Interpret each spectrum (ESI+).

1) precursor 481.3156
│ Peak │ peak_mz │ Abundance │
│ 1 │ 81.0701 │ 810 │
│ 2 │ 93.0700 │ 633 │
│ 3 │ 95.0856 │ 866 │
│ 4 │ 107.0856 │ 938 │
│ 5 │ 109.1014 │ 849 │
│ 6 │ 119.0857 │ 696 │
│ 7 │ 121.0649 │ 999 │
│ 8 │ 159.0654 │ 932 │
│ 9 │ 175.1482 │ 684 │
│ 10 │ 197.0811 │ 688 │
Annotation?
Tentative composition C27H45O7+. Another ion of the same compound would help confirm this. Estimated probability 0.70. tR 478 s.
Peak formulas, by exact mass: 81.0701 = C6H9+; 93.0700 = C7H9+; 95.0856 = C7H11+; 107.0856 = C8H11+; 109.1014 = C8H13+; 119.0857 = C9H11+; 121.0649 = C8H9O+; 159.0654 = C7H11O4+; 175.1482 = C13H19+; 197.0811 = C10H13O4+

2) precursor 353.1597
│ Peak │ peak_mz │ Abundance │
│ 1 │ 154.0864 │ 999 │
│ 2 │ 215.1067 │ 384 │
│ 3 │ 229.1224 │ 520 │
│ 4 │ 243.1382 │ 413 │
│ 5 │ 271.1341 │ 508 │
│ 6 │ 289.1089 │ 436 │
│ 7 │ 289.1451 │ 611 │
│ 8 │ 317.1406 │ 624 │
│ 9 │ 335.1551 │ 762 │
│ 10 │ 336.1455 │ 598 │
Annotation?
Small ions: 154.0864 C8H12NO2+. Formula: undetermined. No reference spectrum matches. tR 266 s.

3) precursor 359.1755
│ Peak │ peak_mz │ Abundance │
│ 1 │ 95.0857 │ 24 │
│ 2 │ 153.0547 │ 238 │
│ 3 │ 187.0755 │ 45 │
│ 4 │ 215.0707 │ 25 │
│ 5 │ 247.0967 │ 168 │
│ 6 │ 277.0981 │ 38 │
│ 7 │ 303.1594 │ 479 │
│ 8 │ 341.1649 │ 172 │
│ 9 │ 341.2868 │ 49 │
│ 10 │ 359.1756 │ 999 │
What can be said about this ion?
Losses from the precursor: H2O to 341.1649. Small ions: 153.0547 C8H9O3+. Formula: undetermined. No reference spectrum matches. tR 641 s.

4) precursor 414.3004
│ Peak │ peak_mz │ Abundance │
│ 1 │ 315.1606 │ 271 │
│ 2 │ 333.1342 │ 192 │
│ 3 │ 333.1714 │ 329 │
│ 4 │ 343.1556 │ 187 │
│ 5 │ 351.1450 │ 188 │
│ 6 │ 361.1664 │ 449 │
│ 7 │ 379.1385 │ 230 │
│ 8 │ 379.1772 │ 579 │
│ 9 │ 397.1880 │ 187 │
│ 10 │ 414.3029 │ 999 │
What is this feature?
Formula: undetermined. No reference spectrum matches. tR 365 s.

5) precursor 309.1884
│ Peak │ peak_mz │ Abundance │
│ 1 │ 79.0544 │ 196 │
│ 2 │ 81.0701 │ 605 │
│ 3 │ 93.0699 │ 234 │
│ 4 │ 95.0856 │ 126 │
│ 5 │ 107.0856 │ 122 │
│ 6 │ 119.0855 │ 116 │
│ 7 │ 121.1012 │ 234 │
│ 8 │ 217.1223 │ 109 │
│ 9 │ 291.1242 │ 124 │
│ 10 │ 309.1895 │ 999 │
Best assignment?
Small ions: 121.1012 C9H13+, 119.0855 C9H11+, 107.0856 C8H11+, 95.0856 C7H11+, 93.0699 C7H9+, 81.0701 C6H9+, 79.0544 C6H7+. Ranked ion formulas (unconfirmed): C18H29O2S+ (78% of fragment height). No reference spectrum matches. tR 348 s.

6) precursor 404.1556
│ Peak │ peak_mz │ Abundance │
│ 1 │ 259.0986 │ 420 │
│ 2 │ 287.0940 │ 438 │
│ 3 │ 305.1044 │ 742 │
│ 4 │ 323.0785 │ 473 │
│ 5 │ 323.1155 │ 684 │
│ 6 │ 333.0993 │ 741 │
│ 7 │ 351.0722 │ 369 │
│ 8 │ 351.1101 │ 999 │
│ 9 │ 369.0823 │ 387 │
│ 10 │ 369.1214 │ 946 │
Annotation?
Tentative composition C17H26NO10+. Another ion of the same compound would help confirm this. tR 45 s.

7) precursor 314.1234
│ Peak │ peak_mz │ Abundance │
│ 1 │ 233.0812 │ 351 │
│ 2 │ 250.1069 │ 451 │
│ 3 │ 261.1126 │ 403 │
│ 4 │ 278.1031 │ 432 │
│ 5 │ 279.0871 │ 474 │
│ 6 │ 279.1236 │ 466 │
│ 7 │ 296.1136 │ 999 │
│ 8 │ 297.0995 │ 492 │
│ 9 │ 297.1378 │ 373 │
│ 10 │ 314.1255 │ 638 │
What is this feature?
Ion C14H20NO7+, likely [M+H]+ of C14H19NO7; structure open. Estimated probability 0.84. tR 158 s.
Peak formulas, by exact mass: 233.0812 = C13H13O4+ (CH7NO3 lost); 250.1069 = C13H16NO4+ (CH2O2 + H2O lost); 278.1031 = C14H16NO5+ (2 H2O lost); 279.0871 = C14H15O6+ (H2O + NH3 lost); 296.1136 = C14H18NO6+ (H2O lost); 314.1255 = precursor

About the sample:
Source given for the study: environmental samples
Mass spectrometer: Q Exactive
Study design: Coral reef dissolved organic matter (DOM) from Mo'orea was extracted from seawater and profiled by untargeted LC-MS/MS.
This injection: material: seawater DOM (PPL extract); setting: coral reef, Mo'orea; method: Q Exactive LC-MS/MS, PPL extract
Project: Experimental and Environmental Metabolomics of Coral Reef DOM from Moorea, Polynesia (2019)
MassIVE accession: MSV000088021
